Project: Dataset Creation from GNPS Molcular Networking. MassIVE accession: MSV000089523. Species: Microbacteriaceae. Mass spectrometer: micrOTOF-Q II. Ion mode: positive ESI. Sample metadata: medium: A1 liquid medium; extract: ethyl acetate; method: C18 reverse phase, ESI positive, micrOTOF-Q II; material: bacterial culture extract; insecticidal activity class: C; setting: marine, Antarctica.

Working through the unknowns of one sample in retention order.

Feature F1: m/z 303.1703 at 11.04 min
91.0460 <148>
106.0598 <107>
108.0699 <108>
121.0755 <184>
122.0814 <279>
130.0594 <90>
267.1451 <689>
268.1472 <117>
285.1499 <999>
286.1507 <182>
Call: By mass alone: 121.0755 C7H9N2+.

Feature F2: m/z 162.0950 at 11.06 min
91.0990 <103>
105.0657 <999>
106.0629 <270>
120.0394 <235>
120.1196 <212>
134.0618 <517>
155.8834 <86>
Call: Precursor loses C2H4 to 134.0618.

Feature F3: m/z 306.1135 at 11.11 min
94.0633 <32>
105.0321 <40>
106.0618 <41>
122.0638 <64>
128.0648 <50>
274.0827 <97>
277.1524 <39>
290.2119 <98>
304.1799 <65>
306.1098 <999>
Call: No confident match or formula.

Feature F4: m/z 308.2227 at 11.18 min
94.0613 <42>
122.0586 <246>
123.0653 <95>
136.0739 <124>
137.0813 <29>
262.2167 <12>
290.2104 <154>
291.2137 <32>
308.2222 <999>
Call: C18H30NO3+; most likely C18H29NO3 as [M+H]+. No structure assigned. A better scan would help confirm this.
Structure candidates for C18H29NO3 [M+H]+, most likely first: 1-hydroxy-12-(5-hydroxy-6-methylpyridin-2-yl)dodecan-6-one, Cc1nc(CCCCCCC(=O)CCCCCO)ccc1O (0.16) | Cc1ccc(O)c(CCCCCCCCCCCC(=O)O)n1 (in silico) (0.03) | other (0.81)
Annotated peaks: 308.2222 = C18H30NO3+ precursor | 290.2104 = C18H28NO2+ | 122.0586 = C7H8NO+

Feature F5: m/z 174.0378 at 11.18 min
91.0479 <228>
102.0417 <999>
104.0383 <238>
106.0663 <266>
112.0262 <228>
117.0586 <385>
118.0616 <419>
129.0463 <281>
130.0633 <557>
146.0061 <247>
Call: Precursor loses C2H4 to 146.0061.

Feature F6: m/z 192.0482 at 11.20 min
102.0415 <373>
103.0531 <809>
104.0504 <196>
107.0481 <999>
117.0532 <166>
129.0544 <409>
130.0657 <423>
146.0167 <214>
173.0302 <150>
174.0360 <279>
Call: Precursor loses H2O to 174.0360. By mass alone: 103.0531 C8H7+.

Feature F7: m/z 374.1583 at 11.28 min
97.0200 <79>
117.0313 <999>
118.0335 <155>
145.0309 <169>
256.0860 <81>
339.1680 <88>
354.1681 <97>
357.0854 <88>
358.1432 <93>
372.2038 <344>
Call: The ion is C20H24NO6+. A better scan would help confirm this. Some main peaks are unassigned, so the spectrum may be mixed.

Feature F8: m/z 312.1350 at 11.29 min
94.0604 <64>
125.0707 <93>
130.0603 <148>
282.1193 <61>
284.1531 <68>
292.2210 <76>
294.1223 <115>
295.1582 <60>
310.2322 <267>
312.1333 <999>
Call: Ion formula probably C17H18N3O3+.

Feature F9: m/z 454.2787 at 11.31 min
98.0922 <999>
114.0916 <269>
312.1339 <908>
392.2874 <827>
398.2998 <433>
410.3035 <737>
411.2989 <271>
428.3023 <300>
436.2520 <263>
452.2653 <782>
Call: By mass alone: 114.0916 C6H12NO+.

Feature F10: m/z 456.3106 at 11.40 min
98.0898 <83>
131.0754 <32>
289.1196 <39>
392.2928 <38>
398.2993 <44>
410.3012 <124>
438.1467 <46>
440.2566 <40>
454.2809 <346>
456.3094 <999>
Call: Precursor loses CH2O2 to 410.3012, CH2O2 + H2O to 392.2928.

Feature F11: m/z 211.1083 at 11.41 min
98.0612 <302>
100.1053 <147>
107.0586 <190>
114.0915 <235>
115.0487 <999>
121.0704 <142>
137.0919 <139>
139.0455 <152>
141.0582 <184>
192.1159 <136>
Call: By mass alone: 114.0915 C6H12NO+.

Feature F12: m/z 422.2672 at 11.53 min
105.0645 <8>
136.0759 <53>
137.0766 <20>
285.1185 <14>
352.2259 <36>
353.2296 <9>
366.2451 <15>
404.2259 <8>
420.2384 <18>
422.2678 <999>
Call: Ion formula probably C27H36NO3+. A better scan would help confirm this.

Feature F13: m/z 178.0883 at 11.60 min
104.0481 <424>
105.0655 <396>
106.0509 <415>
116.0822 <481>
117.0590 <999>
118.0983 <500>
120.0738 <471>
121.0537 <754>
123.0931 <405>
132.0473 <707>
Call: Unassigned.

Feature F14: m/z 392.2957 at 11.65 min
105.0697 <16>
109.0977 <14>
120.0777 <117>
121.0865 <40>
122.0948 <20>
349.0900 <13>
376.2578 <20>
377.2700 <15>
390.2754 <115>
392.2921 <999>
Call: By mass alone: 105.0697 C8H9+.

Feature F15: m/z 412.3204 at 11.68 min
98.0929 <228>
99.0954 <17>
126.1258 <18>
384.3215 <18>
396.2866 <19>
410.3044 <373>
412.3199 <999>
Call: The ion is C27H42NO2+.

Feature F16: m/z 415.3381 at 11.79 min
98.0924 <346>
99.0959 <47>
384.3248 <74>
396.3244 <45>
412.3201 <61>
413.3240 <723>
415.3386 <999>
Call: Ion formula probably C27H44NO2+. What was isolated is the M+1 isotope of that ion.

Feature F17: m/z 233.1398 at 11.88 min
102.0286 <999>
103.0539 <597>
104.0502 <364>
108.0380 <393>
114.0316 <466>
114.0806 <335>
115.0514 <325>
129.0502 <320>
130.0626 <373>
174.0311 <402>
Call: No annotation.

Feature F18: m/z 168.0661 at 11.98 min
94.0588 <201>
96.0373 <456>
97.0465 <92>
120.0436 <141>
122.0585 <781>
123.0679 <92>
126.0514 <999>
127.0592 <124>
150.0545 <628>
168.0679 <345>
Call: Precursor loses H2O to 150.0545.

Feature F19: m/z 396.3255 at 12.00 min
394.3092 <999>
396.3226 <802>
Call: Ion formula probably C27H42NO+.

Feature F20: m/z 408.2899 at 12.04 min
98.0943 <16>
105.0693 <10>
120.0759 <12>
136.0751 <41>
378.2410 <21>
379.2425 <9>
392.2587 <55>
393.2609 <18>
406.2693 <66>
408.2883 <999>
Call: By mass alone: 136.0751 C8H10NO+, 105.0693 C8H9+.

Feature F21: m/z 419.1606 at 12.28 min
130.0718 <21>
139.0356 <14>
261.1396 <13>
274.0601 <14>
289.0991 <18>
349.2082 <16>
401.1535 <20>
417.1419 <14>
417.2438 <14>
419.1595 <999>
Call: The ion is C19H28N2NaO5S+. This ion alone may not settle the call.

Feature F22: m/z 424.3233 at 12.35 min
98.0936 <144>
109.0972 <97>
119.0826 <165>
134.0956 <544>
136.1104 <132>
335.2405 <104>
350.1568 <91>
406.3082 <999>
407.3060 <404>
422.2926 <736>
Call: By mass alone: 134.0956 C9H12N+.

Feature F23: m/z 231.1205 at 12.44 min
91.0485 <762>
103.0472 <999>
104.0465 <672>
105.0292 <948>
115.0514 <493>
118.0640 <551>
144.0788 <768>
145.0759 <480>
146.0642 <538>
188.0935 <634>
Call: By mass alone: 118.0640 C8H8N+.

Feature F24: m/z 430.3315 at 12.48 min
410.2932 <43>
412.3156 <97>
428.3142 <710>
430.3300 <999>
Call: The ion is C27H44NO3+.

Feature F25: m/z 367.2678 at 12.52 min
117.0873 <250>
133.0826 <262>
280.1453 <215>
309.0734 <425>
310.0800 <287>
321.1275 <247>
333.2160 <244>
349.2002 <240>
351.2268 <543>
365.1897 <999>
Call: Unknown.

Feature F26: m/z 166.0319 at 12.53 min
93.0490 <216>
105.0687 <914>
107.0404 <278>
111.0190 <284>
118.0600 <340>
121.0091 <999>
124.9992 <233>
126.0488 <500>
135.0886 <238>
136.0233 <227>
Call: Precursor loses CH3NO to 121.0091.

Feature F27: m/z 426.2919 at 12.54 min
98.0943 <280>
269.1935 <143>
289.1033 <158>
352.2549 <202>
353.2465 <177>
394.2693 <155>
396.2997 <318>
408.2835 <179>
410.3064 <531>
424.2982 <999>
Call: Not annotated.

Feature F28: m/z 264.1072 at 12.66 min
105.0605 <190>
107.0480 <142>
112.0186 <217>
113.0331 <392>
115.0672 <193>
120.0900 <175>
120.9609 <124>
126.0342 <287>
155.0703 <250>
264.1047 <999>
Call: By mass alone: 155.0703 C8H11O3+.

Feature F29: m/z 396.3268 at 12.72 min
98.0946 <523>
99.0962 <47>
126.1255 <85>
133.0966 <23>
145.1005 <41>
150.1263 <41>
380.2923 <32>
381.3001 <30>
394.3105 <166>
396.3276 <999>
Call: By mass alone: 150.1263 C10H16N+, 145.1005 C11H13+.

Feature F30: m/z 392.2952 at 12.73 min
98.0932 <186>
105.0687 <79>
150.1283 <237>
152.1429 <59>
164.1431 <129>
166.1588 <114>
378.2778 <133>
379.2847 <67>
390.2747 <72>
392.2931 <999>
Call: By mass alone: 166.1588 C11H20N+, 164.1431 C11H18N+, 152.1429 C10H18N+, 105.0687 C8H9+.

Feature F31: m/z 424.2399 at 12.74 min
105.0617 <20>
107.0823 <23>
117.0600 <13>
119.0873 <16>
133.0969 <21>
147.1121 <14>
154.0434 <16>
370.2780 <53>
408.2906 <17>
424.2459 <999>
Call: By mass alone: 147.1121 C6H15N2O2+.

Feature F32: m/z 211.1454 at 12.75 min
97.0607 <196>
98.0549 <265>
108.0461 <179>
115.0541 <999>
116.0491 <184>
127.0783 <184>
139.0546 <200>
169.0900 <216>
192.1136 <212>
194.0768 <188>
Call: Unassigned.

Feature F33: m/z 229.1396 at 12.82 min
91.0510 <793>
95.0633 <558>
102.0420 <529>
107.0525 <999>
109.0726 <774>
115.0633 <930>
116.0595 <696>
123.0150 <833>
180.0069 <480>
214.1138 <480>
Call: No confident match or formula.

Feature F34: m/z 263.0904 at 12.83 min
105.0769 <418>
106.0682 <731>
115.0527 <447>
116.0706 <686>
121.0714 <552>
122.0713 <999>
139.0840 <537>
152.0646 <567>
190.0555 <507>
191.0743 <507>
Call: Precursor loses C2H8NO4P to 122.0713. By mass alone: 116.0706 C5H10NO2+.
